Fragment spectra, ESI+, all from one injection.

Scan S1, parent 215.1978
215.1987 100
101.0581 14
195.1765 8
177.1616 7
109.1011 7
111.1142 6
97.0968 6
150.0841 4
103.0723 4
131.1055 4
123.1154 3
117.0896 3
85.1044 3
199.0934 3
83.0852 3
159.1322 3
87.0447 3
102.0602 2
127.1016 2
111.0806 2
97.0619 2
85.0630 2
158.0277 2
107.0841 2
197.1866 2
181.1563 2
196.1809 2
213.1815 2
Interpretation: Precursor loses H2O to 197.1866. No formula scored well. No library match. Retention time: 6.5 min.

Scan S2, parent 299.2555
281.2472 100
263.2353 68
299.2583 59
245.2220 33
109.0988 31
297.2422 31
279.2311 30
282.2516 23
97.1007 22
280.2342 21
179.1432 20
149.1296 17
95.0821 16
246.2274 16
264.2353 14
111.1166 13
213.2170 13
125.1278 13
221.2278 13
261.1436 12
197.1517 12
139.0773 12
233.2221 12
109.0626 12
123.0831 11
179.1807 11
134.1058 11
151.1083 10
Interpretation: Precursor loses 2 H2O to 263.2353, 3 H2O to 245.2220. The ion is C18H35O3+. A better scan would help confirm this. Retention time: 6.5 min.

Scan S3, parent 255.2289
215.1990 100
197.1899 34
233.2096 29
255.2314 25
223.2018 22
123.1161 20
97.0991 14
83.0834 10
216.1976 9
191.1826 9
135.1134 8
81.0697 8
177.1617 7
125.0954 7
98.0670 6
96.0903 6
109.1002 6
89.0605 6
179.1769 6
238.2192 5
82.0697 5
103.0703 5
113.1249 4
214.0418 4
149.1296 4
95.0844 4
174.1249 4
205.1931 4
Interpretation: Precursor loses CH4O to 223.2018. No formula scored well. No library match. Retention time: 6.5 min.

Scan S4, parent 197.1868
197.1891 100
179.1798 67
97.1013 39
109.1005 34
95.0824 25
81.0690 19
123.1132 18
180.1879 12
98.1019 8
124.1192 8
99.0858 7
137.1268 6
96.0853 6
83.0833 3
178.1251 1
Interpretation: No formula scored well. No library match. Retention time: 6.5 min.

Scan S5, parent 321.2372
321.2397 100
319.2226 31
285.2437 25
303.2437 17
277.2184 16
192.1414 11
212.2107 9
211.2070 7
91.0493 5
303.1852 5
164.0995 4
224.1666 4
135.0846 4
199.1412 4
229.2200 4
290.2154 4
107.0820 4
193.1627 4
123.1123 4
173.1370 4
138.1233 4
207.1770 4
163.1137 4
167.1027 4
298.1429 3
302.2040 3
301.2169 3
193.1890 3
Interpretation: Tentative composition C18H34NaO3+. A better scan would help confirm this. Retention time: 6.5 min.

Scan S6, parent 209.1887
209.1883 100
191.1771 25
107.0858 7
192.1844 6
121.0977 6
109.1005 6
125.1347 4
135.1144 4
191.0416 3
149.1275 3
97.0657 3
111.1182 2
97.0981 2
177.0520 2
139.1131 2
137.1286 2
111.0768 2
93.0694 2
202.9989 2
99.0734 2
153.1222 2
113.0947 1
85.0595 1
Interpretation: Precursor loses H2O to 191.1771. Ion C14H25O+, likely [M+H-H2O]+ of C14H26O2; structure open. A better scan would help confirm this. (p = 0.74). Retention time: 6.6 min.

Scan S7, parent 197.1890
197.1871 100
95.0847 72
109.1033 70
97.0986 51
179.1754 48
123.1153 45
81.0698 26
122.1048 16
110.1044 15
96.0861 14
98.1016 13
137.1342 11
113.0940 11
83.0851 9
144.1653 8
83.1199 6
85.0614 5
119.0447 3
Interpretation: Low-mass fragments fit 83.0851 C6H11+, 81.0698 C6H9+. No formula scored well. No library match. Retention time: 6.6 min.

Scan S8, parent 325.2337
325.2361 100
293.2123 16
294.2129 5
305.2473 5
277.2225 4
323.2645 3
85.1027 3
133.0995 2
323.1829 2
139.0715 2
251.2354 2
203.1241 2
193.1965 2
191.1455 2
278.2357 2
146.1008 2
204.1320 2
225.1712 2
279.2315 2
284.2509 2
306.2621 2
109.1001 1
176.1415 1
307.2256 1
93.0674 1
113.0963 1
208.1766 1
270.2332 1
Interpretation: The ion is C19H33O4+. A better scan would help confirm this. Retention time: 6.6 min.

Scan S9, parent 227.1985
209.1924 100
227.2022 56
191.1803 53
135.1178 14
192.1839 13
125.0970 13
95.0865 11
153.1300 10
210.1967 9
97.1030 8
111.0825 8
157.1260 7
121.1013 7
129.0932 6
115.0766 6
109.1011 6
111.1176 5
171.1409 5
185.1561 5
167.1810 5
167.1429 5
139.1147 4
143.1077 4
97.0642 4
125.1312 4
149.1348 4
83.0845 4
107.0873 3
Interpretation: Low-mass fragments fit 109.1011 C8H13+. No formula scored well. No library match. Retention time: 6.6 min.

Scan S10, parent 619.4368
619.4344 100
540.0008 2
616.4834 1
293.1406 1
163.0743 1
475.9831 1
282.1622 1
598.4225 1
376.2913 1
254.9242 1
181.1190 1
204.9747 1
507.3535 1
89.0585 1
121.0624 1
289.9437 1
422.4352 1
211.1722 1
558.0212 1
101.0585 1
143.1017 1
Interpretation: Tentative composition C31H64NaO10+. This ion alone may not settle the call. Retention time: 6.6 min.

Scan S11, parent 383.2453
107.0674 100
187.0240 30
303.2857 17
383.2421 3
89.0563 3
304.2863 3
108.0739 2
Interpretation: Precursor loses SO3 to 303.2857. The ion is C18H39O6S+. A better scan would help confirm this. Much of the strong signal is not assigned to this ion. Retention time: 6.6 min.

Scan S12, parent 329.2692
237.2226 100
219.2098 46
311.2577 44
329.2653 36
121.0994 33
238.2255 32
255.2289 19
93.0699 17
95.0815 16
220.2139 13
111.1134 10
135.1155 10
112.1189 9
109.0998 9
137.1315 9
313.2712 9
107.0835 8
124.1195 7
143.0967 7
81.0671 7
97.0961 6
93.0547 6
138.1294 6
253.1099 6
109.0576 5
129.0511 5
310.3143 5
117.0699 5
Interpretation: Precursor loses H2O to 311.2577. The ion is C19H37O4+. A better scan would help confirm this. Retention time: 6.6 min.

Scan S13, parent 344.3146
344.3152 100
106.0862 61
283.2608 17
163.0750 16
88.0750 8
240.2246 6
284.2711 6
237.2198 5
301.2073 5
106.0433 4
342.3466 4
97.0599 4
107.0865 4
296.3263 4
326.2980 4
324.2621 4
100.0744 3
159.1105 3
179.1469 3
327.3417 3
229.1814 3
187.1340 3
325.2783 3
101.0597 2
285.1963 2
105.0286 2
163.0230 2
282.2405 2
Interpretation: Tentatively the lipid FA 16:0 amide of diethanolamine (C20H41NO3, [M+H]+). (p = 0.58). Retention time: 6.7 min.

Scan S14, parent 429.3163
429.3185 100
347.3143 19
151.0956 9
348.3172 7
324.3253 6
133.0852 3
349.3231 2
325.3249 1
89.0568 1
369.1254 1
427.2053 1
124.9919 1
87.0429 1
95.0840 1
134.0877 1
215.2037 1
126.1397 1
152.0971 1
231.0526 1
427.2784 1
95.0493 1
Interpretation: Ion C22H46NaO6+, likely [M+Na]+ of C22H46O6; structure open. This ion alone may not settle the call. (p = 0.88). Retention time: 6.7 min.

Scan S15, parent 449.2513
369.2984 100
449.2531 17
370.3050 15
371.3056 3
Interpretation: [M+Na]+ of C20H42O7S; probably 2-[2-(2-tetradecoxyethoxy)ethoxy]ethyl hydrogen sulfate, CCCCCCCCCCCCCCOCCOCCOCCOS(=O)(=O)O or a near isomer. Likely class: Organic sulfuric acids and derivatives. (p = 0.79). Retention time: 6.7 min.
Candidates for C20H42O7S [M+Na]+, with the chance of each: 2-[2-(2-tetradecoxyethoxy)ethoxy]ethyl hydrogen sulfate, CCCCCCCCCCCCCCOCCOCCOCCOS(=O)(=O)O, p=0.79; something else, p=0.21

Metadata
Organism: Homo sapiens
MS platform: maXis
Preparation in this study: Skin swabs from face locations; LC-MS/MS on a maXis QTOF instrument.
Treatment: Colgate facial cleanser
Time: day 1, 4 hours after first use
Material: facial skin swab
Data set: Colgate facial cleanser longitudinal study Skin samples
